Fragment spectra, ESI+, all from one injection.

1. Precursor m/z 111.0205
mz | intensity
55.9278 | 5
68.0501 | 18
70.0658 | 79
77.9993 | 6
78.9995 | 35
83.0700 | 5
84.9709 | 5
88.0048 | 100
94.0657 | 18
No formula scored well. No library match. tR 1061 s.

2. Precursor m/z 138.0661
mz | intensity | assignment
56.0502 | 38 | C3H6N+ (loss of C3H2N2O)
58.0658 | 11 | 
66.9206 | 5 | 
68.0501 | 12 | C4H6N+ (loss of C2H2N2O)
69.0453 | 12 | C3H5N2+ (loss of C3H3NO)
70.0657 | 23 | C4H8N+ (loss of C2N2O)
72.0814 | 10 | 
80.0500 | 15 | C5H6N+ (loss of CH2N2O)
81.0451 | 7 | C4H5N2+ (loss of C2H3NO)
82.0657 | 20 | C5H8N+ (loss of CN2O)
83.0610 | 25 | C4H7N2+ (loss of C2HNO)
84.0558 | 7 | C3H6N3+ (loss of C3H2O)
85.0766 | 10 | 
93.0452 | 7 | C5H5N2+ (loss of CH3NO)
94.0656 | 12 | 
95.0608 | 44 | C5H7N2+ (loss of HNCO)
96.0561 | 12 | C4H6N3+ (loss of C2H2O)
96.0690 | 6 | 
96.0811 | 22 | 
96.9955 | 10 | 
97.0401 | 15 | C4H5N2O+ (loss of C2H3N)
97.0765 | 98 | 
98.0844 | 6 | 
109.0766 | 6 | 
110.0717 | 17 | C5H8N3+ (loss of CO)
111.0556 | 24 | C5H7N2O+ (loss of HCN)
111.0919 | 17 | 
120.0478 | 20 | 
120.0556 | 35 | C6H6N3+ (loss of H2O)
121.0399 | 7 | C6H5N2O+ (loss of NH3)
121.0762 | 100 | 
138.0663 | 91 | C6H8N3O+ precursor
Composition C6H8N3O+; not identified further. (p = 1.00). tR 1061 s.

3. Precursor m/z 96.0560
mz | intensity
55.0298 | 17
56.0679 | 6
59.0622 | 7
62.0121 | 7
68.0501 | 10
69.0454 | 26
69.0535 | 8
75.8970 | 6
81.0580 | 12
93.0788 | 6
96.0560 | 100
Losses from the precursor: HCN to 69.0454. Small ions: 69.0454 C3H5N2+, 68.0501 C4H6N+, 55.0298 C2H3N2+. No formula scored well. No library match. tR 1061 s.

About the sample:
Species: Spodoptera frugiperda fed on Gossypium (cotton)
Mass spectrometer: Q Exactive
Preparation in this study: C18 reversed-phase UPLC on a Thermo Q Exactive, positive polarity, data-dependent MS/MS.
Sample: material: larval faeces; method: C18 reversed phase UPLC, positive mode, Q Exactive
Dataset: Massive Cotton pos gutcontent faeces
